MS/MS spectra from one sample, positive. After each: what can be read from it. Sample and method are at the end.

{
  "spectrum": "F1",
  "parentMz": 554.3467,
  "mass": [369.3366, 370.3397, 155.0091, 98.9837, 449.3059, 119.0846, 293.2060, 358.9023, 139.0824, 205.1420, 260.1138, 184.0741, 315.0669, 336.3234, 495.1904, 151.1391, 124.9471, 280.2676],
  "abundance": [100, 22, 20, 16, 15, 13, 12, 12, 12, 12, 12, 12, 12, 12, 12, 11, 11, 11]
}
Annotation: Tentative composition C26H53NO9P+. RT 479 s.
Annotated peaks: 98.9837 H4O4P+ | 119.0846 C9H11+ | 155.0091 C3H8O5P+ | 205.1420 C10H21O4+ | 260.1138 C11H18NO6+ | 336.3234 C22H42NO+ | 369.3366 C23H45O3+ loss of C3H8NO6P

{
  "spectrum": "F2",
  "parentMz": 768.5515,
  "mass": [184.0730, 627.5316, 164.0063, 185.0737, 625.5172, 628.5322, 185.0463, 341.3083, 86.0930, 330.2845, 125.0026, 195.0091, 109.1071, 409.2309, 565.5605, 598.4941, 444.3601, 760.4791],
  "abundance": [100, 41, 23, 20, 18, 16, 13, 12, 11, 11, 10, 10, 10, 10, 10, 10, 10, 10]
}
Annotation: Tentative composition C43H79NO8P+. Likely class: Glycerophospholipids. RT 482 s.
Annotated peaks: 444.3601 C25H51NO3P+ | 627.5316 C41H71O4+ loss of C2H8NO4P

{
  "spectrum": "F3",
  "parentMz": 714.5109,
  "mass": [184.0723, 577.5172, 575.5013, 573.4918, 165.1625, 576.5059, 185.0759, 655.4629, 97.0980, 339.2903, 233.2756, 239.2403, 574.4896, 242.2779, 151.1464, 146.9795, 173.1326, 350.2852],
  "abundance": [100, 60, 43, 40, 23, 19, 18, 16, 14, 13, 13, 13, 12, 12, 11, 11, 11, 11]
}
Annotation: Tentative composition C39H73NO8P+. Likely class: Glycerophospholipids. RT 578 s.
Annotated peaks: 151.1464 C11H19+ | 165.1625 C12H21+ | 173.1326 C13H17+ | 339.2903 C21H39O3+ | 350.2852 C25H36N+ | 574.4896 C33H69NO4P+ loss of C6H4O4 | 575.5013 C37H67O4+ loss of C2H6NO4P | 577.5172 C37H69O4+ loss of C2H4NO4P | 655.4629 C37H68O7P+ loss of C2H5NO

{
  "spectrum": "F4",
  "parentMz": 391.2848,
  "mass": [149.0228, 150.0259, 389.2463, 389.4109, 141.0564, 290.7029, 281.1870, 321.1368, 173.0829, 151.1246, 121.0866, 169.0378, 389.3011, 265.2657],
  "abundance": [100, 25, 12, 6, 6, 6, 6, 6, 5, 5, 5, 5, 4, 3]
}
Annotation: Tentative composition C24H39O4+. Likely class: Benzene and substituted derivatives. RT 589 s.
Annotated peaks: 121.0866 C5H13O3+ | 149.0228 C8H5O3+

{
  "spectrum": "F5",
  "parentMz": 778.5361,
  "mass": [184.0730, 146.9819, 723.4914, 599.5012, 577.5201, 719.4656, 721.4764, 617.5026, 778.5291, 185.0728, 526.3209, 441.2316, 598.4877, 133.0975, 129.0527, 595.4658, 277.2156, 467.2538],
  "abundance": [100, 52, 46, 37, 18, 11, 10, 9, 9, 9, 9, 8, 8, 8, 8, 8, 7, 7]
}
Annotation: Ion C44H77NO8P+, likely [M+H]+ of C44H76NO8P; structure open. Likely class: Glycerophospholipids. RT 589 s.
Annotated peaks: 277.2156 C18H29O2+ | 467.2538 C25H40O6P+ | 599.5012 C39H67O4+ loss of C5H10NO4P | 617.5026 C39H70O3P+ loss of C5H7NO5 | 719.4656 C41H68O8P+ loss of C3H9N | 721.4764 C41H70O8P+ loss of C3H7N | 723.4914 C41H72O8P+ loss of C3H5N | 778.5291 C44H77NO8P+ precursor

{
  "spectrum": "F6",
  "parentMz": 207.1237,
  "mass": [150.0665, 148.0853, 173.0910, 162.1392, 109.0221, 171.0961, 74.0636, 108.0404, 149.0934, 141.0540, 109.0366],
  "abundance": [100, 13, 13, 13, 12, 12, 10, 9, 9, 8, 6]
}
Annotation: Formula candidates: C10H15N4O+ 0.13. RT 618 s.

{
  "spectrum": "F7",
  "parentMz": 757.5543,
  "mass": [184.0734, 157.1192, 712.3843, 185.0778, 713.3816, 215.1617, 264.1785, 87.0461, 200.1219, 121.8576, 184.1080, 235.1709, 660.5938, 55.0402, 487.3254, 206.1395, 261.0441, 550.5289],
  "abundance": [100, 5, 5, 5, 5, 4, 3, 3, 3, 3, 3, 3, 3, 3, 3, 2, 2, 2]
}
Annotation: Tentative composition C41H78N2O8P+. RT 664 s.

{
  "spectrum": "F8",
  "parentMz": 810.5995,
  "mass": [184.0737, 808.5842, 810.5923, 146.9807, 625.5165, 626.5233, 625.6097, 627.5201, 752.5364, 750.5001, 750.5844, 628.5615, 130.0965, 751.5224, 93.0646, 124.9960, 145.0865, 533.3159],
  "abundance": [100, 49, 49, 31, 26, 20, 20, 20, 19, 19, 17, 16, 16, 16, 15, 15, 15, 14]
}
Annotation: Ion C46H85NO8P+, likely [M+H]+ of C46H84NO8P; structure open. RT 672 s.

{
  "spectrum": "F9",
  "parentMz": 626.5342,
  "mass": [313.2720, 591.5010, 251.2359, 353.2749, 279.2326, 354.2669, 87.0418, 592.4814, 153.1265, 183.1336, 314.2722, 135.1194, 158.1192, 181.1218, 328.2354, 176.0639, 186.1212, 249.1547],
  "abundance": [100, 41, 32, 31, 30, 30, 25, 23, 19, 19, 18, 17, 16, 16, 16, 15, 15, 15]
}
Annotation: Ion C37H72NO6+, likely [M+NH4]+ of C37H68O6; structure open. RT 707 s.

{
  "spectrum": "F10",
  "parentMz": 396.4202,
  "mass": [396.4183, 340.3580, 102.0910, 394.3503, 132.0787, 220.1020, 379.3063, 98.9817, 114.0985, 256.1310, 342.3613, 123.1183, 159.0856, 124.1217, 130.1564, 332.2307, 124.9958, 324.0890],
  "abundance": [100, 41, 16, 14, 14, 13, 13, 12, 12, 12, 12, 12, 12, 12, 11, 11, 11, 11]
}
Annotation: Tentative composition C26H54NO+. Much of the strong signal is not assigned to this ion. RT 725 s.

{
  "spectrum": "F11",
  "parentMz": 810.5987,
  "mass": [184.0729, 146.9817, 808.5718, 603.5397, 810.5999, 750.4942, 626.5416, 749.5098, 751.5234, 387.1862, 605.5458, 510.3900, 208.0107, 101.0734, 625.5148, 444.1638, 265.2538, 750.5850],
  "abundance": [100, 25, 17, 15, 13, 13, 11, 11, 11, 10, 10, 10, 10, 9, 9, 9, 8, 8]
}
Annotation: Likely the lipid PC 38:4 (C46H84NO8P, [M+H]+). RT 746 s.
Annotated peaks: 265.2538 C18H33O+ | 510.3900 C26H57NO6P+ | 605.5458 C39H73O4+ | 751.5234 C43H76O8P+ loss of C3H9N | 810.5999 C46H85NO8P+ precursor

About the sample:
Species named by the depositors: Homo sapiens
MS platform: maXis
Preparation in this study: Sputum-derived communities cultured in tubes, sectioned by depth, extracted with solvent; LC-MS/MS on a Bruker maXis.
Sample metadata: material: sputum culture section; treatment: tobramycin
Project: 3D WinCF Tubes
MassIVE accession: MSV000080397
